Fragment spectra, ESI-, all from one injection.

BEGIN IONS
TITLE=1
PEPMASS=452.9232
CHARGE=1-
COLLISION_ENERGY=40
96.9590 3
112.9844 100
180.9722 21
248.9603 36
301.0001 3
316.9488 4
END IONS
Reads as inorganic or metal-containing ion. RT 429 s.

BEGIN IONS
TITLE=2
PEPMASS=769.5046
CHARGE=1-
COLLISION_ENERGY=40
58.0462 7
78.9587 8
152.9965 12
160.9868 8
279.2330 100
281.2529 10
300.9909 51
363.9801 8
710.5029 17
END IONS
Tentative composition C42H74O10P-. A better scan would help confirm this. RT 429 s.

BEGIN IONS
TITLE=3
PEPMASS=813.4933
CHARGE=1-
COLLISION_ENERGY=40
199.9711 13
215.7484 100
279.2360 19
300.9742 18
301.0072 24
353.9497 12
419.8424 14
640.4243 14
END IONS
Tentative composition C43H74O12P-. Another ion of the same compound would help confirm this. Some main peaks are unassigned, so the spectrum may be mixed. RT 429 s.

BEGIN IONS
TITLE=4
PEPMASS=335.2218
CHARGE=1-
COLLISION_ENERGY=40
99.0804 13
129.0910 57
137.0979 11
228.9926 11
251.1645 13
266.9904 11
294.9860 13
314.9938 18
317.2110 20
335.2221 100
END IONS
C20H31O4-; most likely C20H32O4 as [M-H]-. No structure assigned. RT 430 s.

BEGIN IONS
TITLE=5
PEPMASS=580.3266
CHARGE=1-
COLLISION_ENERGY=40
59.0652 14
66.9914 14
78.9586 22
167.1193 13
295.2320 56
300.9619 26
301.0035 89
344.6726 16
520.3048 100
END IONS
Tentative composition C27H51NO10P-. The spectrum may be mixed. RT 430 s.

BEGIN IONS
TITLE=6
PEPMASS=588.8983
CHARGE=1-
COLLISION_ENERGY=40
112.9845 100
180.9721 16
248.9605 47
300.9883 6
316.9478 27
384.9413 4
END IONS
Reads as inorganic or metal-containing ion. RT 430 s.

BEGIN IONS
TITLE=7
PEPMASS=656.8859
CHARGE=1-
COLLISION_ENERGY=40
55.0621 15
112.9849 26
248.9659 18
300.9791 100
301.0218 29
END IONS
Reads as inorganic or metal-containing ion. A better scan would help confirm this. RT 430 s.

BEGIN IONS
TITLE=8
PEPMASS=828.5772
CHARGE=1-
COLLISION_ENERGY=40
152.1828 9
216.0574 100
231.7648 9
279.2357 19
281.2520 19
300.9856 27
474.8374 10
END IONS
Likely the lipid PC 36:3 (C44H82NO8P, [M+HCOO]-). RT 430 s.

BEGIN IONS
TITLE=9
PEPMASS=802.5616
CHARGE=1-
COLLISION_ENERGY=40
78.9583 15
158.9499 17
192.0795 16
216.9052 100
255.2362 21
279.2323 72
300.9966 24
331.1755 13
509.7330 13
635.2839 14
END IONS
Composition C43H81NO10P-; not identified further. RT 431 s.

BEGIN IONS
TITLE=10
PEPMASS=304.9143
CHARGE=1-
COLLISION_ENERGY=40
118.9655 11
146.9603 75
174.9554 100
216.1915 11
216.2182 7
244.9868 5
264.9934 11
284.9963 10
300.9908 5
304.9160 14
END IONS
Reads as inorganic or metal-containing ion. The spectrum may be mixed. RT 431 s.

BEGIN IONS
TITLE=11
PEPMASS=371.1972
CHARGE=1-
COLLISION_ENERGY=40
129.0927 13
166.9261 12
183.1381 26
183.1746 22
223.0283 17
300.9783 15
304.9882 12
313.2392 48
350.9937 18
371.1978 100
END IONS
No annotation. The spectrum may be mixed. RT 432 s.

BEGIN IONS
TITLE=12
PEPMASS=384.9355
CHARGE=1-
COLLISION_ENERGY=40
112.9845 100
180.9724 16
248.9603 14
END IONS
Likely salt cluster ion: C6O6F9Na2-. RT 432 s.

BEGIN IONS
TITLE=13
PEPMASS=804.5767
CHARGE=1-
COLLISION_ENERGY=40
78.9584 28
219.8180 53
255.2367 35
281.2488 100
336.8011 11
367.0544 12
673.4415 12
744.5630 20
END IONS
Composition C43H83NO10P-; not identified further. RT 432 s.

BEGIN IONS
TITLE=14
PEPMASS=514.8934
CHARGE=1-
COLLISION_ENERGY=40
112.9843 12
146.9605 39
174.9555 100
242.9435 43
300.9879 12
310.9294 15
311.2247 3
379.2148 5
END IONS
Reads as inorganic or metal-containing ion. A better scan would help confirm this. RT 432 s.

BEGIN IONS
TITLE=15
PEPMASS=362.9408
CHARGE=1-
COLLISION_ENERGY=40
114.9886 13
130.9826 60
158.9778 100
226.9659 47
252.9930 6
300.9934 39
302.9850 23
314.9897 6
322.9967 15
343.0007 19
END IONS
Reads as inorganic or metal-containing ion. RT 433 s.

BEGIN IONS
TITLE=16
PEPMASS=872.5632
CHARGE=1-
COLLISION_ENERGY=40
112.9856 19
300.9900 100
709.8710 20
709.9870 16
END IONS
Tentative composition C46H83NO12P-. A better scan would help confirm this. RT 433 s.

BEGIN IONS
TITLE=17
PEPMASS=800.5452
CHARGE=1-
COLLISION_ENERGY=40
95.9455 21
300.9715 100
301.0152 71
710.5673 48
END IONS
Tentative composition C43H79NO10P-. Some main peaks are unassigned, so the spectrum may be mixed. RT 433 s.

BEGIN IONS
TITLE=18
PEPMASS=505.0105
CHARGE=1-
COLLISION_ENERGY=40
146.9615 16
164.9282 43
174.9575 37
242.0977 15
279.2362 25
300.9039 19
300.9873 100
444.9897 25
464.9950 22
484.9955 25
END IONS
Reads as inorganic or metal-containing ion. A better scan would help confirm this. The spectrum may be mixed. RT 433 s.

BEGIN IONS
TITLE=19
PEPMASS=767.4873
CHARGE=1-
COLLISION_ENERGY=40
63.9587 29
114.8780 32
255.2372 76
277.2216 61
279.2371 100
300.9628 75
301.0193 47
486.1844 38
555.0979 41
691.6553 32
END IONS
Tentative composition C42H72O10P-. Some main peaks are unassigned, so the spectrum may be mixed. The spectrum may be mixed. RT 433 s.

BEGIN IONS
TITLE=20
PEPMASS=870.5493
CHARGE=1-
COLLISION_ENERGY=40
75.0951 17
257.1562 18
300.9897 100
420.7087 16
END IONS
Tentative composition C44H82NNaO12P-. Another ion of the same compound would help confirm this. RT 433 s.

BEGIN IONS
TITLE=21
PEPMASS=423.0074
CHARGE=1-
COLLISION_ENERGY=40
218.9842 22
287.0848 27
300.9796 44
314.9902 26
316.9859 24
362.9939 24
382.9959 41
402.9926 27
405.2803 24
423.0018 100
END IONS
Reads as inorganic or metal-containing ion. A better scan would help confirm this. The spectrum may be mixed. RT 433 s.

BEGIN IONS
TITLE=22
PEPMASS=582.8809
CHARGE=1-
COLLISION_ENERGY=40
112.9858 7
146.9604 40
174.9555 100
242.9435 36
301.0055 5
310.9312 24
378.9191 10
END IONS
Reads as inorganic or metal-containing ion. RT 434 s.

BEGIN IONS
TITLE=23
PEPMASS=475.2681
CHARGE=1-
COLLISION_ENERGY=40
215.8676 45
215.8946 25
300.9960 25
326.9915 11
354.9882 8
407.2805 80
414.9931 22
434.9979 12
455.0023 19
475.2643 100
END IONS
Tentative composition C25H40NaO7-. Another ion of the same compound would help confirm this. The spectrum may be mixed. RT 434 s.

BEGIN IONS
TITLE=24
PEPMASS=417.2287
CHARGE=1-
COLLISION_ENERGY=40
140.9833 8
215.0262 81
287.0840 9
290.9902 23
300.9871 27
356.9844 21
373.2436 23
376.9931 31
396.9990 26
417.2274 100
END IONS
Composition C24H33O6-; not identified further. A better scan would help confirm this. Some main peaks are unassigned, so the spectrum may be mixed. The spectrum may be mixed. RT 434 s.

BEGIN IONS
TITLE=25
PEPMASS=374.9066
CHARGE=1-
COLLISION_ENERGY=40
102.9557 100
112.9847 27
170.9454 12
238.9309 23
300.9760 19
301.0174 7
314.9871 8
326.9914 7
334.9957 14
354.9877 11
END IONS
Likely salt cluster ion: C5H5O10ClNa5-. A better scan would help confirm this. The spectrum may be mixed. RT 434 s.

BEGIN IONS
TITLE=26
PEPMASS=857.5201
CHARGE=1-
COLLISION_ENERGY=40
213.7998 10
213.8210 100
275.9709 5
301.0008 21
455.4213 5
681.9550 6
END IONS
Tentative composition C45H78O13P-. A better scan would help confirm this. Some main peaks are unassigned, so the spectrum may be mixed. RT 435 s.

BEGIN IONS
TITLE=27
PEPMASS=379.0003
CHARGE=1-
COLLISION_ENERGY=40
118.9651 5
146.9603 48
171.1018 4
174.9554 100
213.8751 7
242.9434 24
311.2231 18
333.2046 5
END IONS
Reads as inorganic or metal-containing ion. The spectrum may be mixed. RT 435 s.

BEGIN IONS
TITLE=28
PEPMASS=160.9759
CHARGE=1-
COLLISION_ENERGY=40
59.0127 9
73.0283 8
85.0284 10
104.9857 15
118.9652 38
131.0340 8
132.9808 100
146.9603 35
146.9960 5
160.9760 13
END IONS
Losses from the precursor: CO to 132.9808, C2H2O to 118.9652. RT 435 s.

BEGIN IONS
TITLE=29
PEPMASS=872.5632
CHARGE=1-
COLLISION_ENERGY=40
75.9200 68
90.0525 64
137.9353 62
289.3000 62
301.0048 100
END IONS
Tentative composition C44H84NNaO12P-. Another ion of the same compound would help confirm this. RT 435 s.

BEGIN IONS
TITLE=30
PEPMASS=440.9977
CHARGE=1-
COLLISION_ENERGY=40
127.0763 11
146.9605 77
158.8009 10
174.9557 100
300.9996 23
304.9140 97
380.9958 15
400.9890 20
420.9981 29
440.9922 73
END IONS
Reads as inorganic or metal-containing ion. The spectrum may be mixed. RT 435 s.

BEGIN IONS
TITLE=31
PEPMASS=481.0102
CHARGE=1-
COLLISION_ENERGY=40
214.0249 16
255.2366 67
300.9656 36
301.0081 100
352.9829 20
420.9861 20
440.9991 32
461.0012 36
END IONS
Losses from the precursor: HF to 461.0012. The spectrum may be mixed. RT 436 s.

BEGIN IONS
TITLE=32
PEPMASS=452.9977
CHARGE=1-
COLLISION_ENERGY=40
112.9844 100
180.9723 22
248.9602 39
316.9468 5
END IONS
Reads as inorganic or metal-containing ion. The spectrum may be mixed. RT 436 s.

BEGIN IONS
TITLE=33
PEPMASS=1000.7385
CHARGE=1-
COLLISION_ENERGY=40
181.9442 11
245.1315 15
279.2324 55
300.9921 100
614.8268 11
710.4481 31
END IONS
Tentative composition C59H103NO9P-. A better scan would help confirm this. RT 436 s.

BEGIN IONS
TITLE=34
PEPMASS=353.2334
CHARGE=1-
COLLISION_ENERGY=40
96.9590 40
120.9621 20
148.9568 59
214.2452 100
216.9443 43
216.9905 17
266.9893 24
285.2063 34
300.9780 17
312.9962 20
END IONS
Tentative composition C20H33O5-. Another ion of the same compound would help confirm this. Some main peaks are unassigned, so the spectrum may be mixed. The spectrum may be mixed. RT 437 s.

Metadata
Organism or sample type: Triticum aestivum
MS platform: Thermo Q Exactive HF-X Orbitrap
Strain: Zhoumai 22
Material: grain
Extract: 80% methanol
Method: negative polarity, C18
Sample: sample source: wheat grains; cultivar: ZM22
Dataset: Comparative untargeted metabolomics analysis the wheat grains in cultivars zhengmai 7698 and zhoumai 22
